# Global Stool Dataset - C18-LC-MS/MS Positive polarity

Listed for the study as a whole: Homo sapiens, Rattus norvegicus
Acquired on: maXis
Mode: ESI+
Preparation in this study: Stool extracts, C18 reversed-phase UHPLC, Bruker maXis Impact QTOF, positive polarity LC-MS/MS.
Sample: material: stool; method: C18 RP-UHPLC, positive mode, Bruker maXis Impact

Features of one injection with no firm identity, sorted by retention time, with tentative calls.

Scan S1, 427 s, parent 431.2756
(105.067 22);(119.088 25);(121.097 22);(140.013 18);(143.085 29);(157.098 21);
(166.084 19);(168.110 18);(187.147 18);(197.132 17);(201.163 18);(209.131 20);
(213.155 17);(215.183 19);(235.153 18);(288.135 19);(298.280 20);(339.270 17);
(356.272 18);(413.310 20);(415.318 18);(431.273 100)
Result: Best ion formula, uncertain: C24H40NaO5+. A better scan would help confirm this. Some main peaks are unassigned, so the spectrum may be mixed.

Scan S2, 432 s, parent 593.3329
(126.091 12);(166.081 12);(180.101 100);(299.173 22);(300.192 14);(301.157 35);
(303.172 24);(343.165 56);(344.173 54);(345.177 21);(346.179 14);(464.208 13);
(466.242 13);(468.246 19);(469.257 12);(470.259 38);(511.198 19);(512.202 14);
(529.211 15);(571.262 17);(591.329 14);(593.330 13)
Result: C33H45N4O6+; most likely C33H44N4O6 as [M+H]+. No structure assigned. (p = 0.89).
Candidates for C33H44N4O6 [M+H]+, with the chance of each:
Urobilinogen, CCC1=C(C)C(Cc2[nH]c(Cc3[nH]c(CC4NC(=O)C(C)=C4CC)c(C)c3CCC(=O)O)c(CCC(=O)O)c2C)NC1=O 47%
something else 53%
Peak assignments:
593.330: precursor
469.257: C28H37O6+
468.246: C26H34N3O5+
466.242: C27H34N2O5+•
344.173: C22H22N3O+
343.165: C19H23N2O4+
301.157: C22H21O+
300.192: C14H26N3O4+
299.173: C18H23N2O2+
180.101: C10H14NO2+
166.081: C4H12N3O4+
126.091: C7H12NO+

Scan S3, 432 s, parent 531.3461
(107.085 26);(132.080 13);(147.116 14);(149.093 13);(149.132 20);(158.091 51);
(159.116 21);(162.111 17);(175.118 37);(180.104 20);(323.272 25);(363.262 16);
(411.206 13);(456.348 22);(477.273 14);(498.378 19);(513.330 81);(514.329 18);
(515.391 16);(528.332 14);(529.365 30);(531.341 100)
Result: Fragments with one fitting formula: 159.116 C12H15+, 158.091 C6H12N3O2+, 149.132 C11H17+, 147.116 C11H15+, 132.080 C9H10N+, 107.085 C8H11+. Formula: undetermined. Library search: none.

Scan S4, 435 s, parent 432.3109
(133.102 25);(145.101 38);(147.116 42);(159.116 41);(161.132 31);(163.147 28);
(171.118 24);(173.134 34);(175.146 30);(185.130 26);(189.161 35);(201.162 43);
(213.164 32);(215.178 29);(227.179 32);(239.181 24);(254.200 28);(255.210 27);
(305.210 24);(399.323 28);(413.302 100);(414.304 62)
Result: The ion is C26H42NO4+. (p = 1.00).
Peak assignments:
305.210: C19H29O3+
255.210: C19H27+
227.179: C17H23+
215.178: C16H23+
213.164: C16H21+
201.162: C15H21+
163.147: C12H19+
161.132: C12H17+
159.116: C12H15+
147.116: C11H15+
145.101: C11H13+

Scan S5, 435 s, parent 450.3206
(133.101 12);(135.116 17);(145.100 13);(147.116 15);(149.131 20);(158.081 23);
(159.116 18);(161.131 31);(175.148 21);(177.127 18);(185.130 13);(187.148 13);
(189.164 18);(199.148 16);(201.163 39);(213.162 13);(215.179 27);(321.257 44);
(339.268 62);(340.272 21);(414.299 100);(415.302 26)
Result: [M+H]+ of C26H43NO5, probably Glycoursodeoxycholic acid, CC(CCC(=O)NCC(=O)O)C1CCC2C3C(O)CC4CC(O)CCC4(C)C3CCC12C. Class: Steroids and steroid derivatives. (p = 0.84).
Candidates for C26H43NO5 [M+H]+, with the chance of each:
Glycoursodeoxycholic acid, CC(CCC(=O)NCC(=O)O)C1CCC2C3C(O)CC4CC(O)CCC4(C)C3CCC12C 84%
glycodeoxycholic acid, CC(CCC(=O)NCC(=O)O)C1CCC2C3CCC4CC(O)CCC4(C)C3CC(O)C12C 3%
something else 13%
Peak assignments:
414.299: C26H40NO3+ (loss of 2 H2O)
339.268: C24H35O+
321.257: C24H33+
215.179: C16H23+
213.162: C16H21+
201.163: C15H21+
199.148: C15H19+
189.164: C14H21+
187.148: C14H19+
177.127: C12H17O+
175.148: C13H19+
161.131: C12H17+
159.116: C12H15+
158.081: C7H12NO3+ (*C(C)CCC(=O)NCC(=O)O)
149.131: C11H17+
147.116: C11H15+
145.100: C11H13+
135.116: C10H15+
133.101: C10H13+

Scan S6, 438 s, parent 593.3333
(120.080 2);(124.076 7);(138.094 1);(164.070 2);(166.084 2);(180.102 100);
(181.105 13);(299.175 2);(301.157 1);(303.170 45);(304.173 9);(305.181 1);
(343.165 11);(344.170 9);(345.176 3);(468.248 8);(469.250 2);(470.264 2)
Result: Tentatively Urobilinogen, CCC1=C(C)C(Cc2[nH]c(Cc3[nH]c(CC4NC(=O)C(C)=C4CC)c(C)c3CCC(=O)O)c(CCC(=O)O)c2C)NC1=O (C33H44N4O6, [M+H]+). (p = 0.65).
Candidates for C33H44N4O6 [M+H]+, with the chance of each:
Urobilinogen, CCC1=C(C)C(Cc2[nH]c(Cc3[nH]c(CC4NC(=O)C(C)=C4CC)c(C)c3CCC(=O)O)c(CCC(=O)O)c2C)NC1=O 65%
CCC1=C(C)C(Cc2[nH]c(Cc3[nH]c(CC4NC(=O)C(CC)=C4C)c(C)c3CCC(=O)O)c(CCC(=O)O)c2C)NC1=O 6%
something else 29%
Peak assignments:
468.248: C26H34N3O5+
343.165: C19H23N2O4+
303.170: C17H23N2O3+
180.102: C10H14NO2+
124.076: C7H10NO+

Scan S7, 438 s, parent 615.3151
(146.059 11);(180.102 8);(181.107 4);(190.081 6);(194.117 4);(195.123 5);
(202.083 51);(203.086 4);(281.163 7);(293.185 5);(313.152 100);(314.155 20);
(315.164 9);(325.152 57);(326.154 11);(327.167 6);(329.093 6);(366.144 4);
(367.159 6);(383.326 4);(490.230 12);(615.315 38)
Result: Tentatively Urobilinogen, CCC1=C(C)C(Cc2[nH]c(Cc3[nH]c(CC4NC(=O)C(C)=C4CC)c(C)c3CCC(=O)O)c(CCC(=O)O)c2C)NC1=O (C33H44N4O6, [M+Na]+). (p = 0.70).
Candidates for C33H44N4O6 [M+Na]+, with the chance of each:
Urobilinogen, CCC1=C(C)C(Cc2[nH]c(Cc3[nH]c(CC4NC(=O)C(C)=C4CC)c(C)c3CCC(=O)O)c(CCC(=O)O)c2C)NC1=O 70%
CCC1=C(C)C(Cc2[nH]c(Cc3[nH]c(CC4NC(=O)C(CC)=C4C)c(C)c3CCC(=O)O)c(CCC(=O)O)c2C)NC1=O 8%
something else 22%
Peak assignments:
615.315: precursor
293.185: C16H25N2O3+
202.083: C10H13NNaO2+
195.123: C9H15N4O+
194.117: C11H16NO2+
190.081: C6H12N3O4+
180.102: C10H14NO2+
146.059: C9H8NO+

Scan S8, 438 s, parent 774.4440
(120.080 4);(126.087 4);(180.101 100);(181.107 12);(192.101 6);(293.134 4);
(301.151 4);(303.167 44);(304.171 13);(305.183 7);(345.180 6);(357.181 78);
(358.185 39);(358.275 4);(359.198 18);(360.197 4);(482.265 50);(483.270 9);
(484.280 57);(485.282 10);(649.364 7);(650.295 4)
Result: Best ion formula, uncertain: C43H60N5O8+. (p = 0.60).
Peak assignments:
649.364: C41H49N2O5+
357.181: C20H25N2O4+
345.180: C19H25N2O4+
192.101: C11H14NO2+
180.101: C10H14NO2+

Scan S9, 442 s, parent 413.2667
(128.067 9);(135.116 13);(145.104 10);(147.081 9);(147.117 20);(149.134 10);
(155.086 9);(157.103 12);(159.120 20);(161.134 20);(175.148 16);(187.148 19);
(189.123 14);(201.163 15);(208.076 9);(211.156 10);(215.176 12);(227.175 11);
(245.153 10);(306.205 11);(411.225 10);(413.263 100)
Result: The ion is C24H38NaO4+. A better scan would help confirm this.

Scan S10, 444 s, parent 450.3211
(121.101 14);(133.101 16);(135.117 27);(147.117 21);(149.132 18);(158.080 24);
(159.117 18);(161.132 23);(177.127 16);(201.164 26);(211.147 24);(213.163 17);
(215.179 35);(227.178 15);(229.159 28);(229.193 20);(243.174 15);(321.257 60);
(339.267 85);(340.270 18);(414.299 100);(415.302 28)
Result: [M+H]+ of C26H43NO5, probably Glycoursodeoxycholic acid, CC(CCC(=O)NCC(=O)O)C1CCC2C3C(O)CC4CC(O)CCC4(C)C3CCC12C. Class: Steroids and steroid derivatives. (p = 0.82).
Candidates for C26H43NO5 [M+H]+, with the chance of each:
Glycoursodeoxycholic acid, CC(CCC(=O)NCC(=O)O)C1CCC2C3C(O)CC4CC(O)CCC4(C)C3CCC12C 82%
glycodeoxycholic acid, CC(CCC(=O)NCC(=O)O)C1CCC2C3CCC4CC(O)CCC4(C)C3CC(O)C12C 3%
something else 15%
Peak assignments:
414.299: C26H40NO3+ (loss of 2 H2O)
339.267: C24H35O+
321.257: C24H33+
243.174: C17H23O+
229.193: C17H25+
229.159: C16H21O+
227.178: C17H23+
215.179: C16H23+
213.163: C16H21+
211.147: C16H19+
201.164: C15H21+
177.127: C12H17O+
161.132: C12H17+
159.117: C12H15+
158.080: C7H12NO3+ (*C(C)CCC(=O)NCC(=O)O)
149.132: C11H17+
147.117: C11H15+
135.117: C10H15+
133.101: C10H13+
121.101: C9H13+

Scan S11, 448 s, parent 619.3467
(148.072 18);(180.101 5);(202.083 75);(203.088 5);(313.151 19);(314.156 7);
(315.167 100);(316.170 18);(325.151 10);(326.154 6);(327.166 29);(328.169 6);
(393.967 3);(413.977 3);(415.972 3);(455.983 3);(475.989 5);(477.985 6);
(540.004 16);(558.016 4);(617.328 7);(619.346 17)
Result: Tentatively Stercobilinogen, CCC1C(=O)NC(Cc2[nH]c(Cc3[nH]c(CC4NC(=O)C(C)C4CC)c(C)c3CCC(=O)O)c(CCC(=O)O)c2C)C1C (C33H48N4O6, [M+Na]+). Class: Tetrapyrroles and derivatives. (p = 0.67).
Candidates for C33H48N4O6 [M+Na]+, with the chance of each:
Stercobilinogen, CCC1C(=O)NC(Cc2[nH]c(Cc3[nH]c(CC4NC(=O)C(C)C4CC)c(C)c3CCC(=O)O)c(CCC(=O)O)c2C)C1C 67%
something else 33%
Peak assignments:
619.346: precursor
202.083: C10H13NNaO2+
180.101: C10H14NO2+
148.072: C7H11NNaO+

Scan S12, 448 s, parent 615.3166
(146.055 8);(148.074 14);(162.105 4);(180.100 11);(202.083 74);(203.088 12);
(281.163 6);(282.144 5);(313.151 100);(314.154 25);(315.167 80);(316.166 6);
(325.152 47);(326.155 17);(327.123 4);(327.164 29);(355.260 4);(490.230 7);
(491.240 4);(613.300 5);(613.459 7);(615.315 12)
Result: Tentatively Urobilinogen, CCC1=C(C)C(Cc2[nH]c(Cc3[nH]c(CC4NC(=O)C(C)=C4CC)c(C)c3CCC(=O)O)c(CCC(=O)O)c2C)NC1=O (C33H44N4O6, [M+Na]+). (p = 0.55).
Candidates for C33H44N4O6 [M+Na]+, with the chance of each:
Urobilinogen, CCC1=C(C)C(Cc2[nH]c(Cc3[nH]c(CC4NC(=O)C(C)=C4CC)c(C)c3CCC(=O)O)c(CCC(=O)O)c2C)NC1=O 55%
CCC1=C(C)C(Cc2[nH]c(Cc3[nH]c(CC4NC(=O)C(CC)=C4C)c(C)c3CCC(=O)O)c(CCC(=O)O)c2C)NC1=O 16%
something else 29%
Peak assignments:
615.315: precursor
202.083: C10H13NNaO2+
180.100: C8H15NNaO2+
146.055: C4H8N3O3+

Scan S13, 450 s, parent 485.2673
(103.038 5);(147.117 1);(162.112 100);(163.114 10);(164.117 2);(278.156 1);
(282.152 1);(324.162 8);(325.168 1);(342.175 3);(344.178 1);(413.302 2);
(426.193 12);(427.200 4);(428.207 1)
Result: Mass differences fit C3H9N to 426.193. Fragments with one fitting formula: 162.112 C7H16NO3+, 103.038 C4H7O3+. Candidate ion formulas, none certain: C24H41N2O6S+ (score 0.11, explains 91%). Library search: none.

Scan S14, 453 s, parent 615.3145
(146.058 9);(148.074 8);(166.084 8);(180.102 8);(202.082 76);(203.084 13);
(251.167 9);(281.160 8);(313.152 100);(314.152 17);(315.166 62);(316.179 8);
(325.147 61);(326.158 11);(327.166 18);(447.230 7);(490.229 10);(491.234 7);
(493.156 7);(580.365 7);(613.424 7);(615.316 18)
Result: Tentatively Urobilinogen, CCC1=C(C)C(Cc2[nH]c(Cc3[nH]c(CC4NC(=O)C(C)=C4CC)c(C)c3CCC(=O)O)c(CCC(=O)O)c2C)NC1=O (C33H44N4O6, [M+Na]+). Class: Tetrapyrroles and derivatives. (p = 0.53).
Candidates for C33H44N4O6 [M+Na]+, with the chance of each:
Urobilinogen, CCC1=C(C)C(Cc2[nH]c(Cc3[nH]c(CC4NC(=O)C(C)=C4CC)c(C)c3CCC(=O)O)c(CCC(=O)O)c2C)NC1=O 53%
CCC1=C(C)C(Cc2[nH]c(Cc3[nH]c(CC4NC(=O)C(CC)=C4C)c(C)c3CCC(=O)O)c(CCC(=O)O)c2C)NC1=O 16%
something else 31%
Peak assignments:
615.316: precursor
491.234: C32H31N2O3+
490.229: C26H33N3NaO5+
325.147: C12H22N4NaO5+
180.102: C10H14NO2+
166.084: C7H13NNaO2+
148.074: C7H11NNaO+
146.058: C7H9NNaO+

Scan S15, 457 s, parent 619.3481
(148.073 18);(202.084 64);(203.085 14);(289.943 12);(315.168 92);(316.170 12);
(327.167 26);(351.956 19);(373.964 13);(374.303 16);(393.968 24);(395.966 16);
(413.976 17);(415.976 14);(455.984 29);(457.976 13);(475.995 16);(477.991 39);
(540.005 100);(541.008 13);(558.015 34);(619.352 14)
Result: Best ion formula, uncertain: C33H48N4NaO6+. A better scan would help confirm this. Some main peaks are unassigned, so the spectrum may be mixed.

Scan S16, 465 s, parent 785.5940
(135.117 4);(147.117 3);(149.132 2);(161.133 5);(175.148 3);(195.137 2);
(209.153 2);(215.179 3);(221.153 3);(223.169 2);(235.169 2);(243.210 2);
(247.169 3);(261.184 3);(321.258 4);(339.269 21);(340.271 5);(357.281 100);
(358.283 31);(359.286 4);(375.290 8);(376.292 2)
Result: The ion is C48H81O8+.

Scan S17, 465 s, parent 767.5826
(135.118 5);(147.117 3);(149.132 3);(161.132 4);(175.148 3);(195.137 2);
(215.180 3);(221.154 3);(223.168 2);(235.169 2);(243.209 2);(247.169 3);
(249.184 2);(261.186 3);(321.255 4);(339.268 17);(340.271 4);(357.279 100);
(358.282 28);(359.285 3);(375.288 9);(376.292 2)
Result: [M+H]+ of C48H78O7; a weak lead is CC(CCC(=O)OC1CCC2(C)C(CCC3C2CC(O)C2(C)C(C(C)CCC(=O)O)CCC32)C1)C1CCC2C3CCC4CC(O)CCC4(C)C3CC(O)C12C or something close to it. (p = 0.52).
Candidates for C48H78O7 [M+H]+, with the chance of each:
CC(CCC(=O)OC1CCC2(C)C(C1)CC(O)C1C2CCC2(C)C(C(C)CCC(=O)O)CCC12)C1CCC2C3C(O)CC4CC(O)CCC4(C)C3CCC12C 12%
CC(CCC(=O)OC1CCC2(C)C(CCC3C2CC(O)C2(C)C(C(C)CCC(=O)O)CCC32)C1)C1CCC2C3CCC4CC(O)CCC4(C)C3CC(O)C12C 8%
CC(CCC(=O)O)C1CCC2C3C(O)CC4CC(OC(=O)CCC(C)C5CCC6C7CCC8CC(O)CCC8(C)C7CC(O)C56C)CCC4(C)C3CCC12C 3%
CC(CCC(=O)OC1CCC2(C)C(C1)CC(O)C1C2CCC2(C)C(C(C)CCC(=O)O)CCC12)C1CCC2C3CC(O)C4CC(O)CCC4(C)C3CCC12C 3%
CC(CCC(=O)OC1CC2CC(O)CCC2(C)C2CCC3(C)C(C(C)CCC(=O)O)CCC3C12)C1CCC2C3C(O)CC4CC(O)CCC4(C)C3CCC12C 3%
something else 71%
Peak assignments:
375.288: C24H39O3+
357.279: C24H37O2+
339.268: C24H35O+
321.255: C24H33+

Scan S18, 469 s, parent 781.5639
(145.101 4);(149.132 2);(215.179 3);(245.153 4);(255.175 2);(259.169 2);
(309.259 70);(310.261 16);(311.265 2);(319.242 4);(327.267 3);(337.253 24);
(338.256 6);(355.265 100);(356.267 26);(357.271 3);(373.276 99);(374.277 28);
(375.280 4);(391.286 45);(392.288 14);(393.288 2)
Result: The ion is C48H77O8+. A better scan would help confirm this.

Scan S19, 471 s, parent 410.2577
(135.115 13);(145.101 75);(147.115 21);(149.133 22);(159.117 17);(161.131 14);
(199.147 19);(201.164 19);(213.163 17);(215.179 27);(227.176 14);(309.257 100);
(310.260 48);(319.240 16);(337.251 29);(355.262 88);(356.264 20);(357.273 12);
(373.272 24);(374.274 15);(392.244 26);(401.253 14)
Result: Fragments with one fitting formula: 159.117 C12H15+, 149.133 C11H17+, 145.101 C11H13+. Formula: undetermined. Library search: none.

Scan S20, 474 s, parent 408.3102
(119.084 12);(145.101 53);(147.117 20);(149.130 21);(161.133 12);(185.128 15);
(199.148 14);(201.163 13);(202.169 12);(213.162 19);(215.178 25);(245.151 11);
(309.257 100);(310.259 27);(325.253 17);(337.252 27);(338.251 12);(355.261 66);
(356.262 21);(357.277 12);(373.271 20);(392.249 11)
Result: Tentatively 12-Ketolithocholic acid, CC(CCC(=O)O)C1CCC2C3CCC4CC(O)CCC4(C)C3CC(=O)C12C (C24H38O4, [M+NH4]+). (p = 0.55).
Candidates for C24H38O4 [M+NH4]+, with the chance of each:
12-Ketolithocholic acid, CC(CCC(=O)O)C1CCC2C3CCC4CC(O)CCC4(C)C3CC(=O)C12C 55%
7beta-Hydroxy-12-oxo-5beta-cholan-24-oic Acid, CC(CCC(=O)O)C1CCC2C3C(O)CC4CCCCC4(C)C3CC(=O)C12C 7%
3a,7k-chenodeoxy-cholic-acid, CC(CCC(=O)O)C1CCC2C3C(=O)CC4CC(O)CCC4(C)C3CCC12C 6%
something else 32%
Peak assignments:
373.271: C24H37O3+ (loss of H2O + NH3)
355.261: C24H35O2+ (loss of 2 H2O + NH3)
337.252: C24H33O+ (loss of H9NO3)
325.253: C23H33O+ (loss of CH9NO3)
309.257: C23H33+ (loss of CH9NO4)
215.178: C16H23+
213.162: C16H21+
201.163: C15H21+
199.148: C15H19+
161.133: C12H17+
147.117: C11H15+
145.101: C11H13+

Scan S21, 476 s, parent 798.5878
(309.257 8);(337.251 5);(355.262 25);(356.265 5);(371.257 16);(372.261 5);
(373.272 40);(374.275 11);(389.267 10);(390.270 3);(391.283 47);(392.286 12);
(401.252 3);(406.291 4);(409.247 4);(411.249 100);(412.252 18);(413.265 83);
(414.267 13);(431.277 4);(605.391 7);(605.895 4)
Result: Best ion formula, uncertain: C48H80NO8+. Another ion of the same compound would help confirm this. (p = 0.75).
Peak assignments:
431.277: C26H39O5+
413.265: C26H37O4+
411.249: C26H35O4+
391.283: C24H39O4+
389.267: C24H37O4+
373.272: C24H37O3+
371.257: C24H35O3+
355.262: C24H35O2+
337.251: C24H33O+
309.257: C23H33+

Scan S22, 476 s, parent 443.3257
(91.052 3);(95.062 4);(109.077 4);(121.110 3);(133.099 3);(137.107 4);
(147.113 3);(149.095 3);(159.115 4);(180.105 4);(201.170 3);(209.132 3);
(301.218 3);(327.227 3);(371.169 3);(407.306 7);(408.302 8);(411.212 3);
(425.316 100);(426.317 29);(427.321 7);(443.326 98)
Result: C27H43N2O3+; most likely C27H42N2O3 as [M+H]+. No structure assigned. (p = 0.73).
Peak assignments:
443.326: precursor
425.316: C27H41N2O2+ (loss of H2O)
407.306: C27H39N2O+ (loss of 2 H2O)
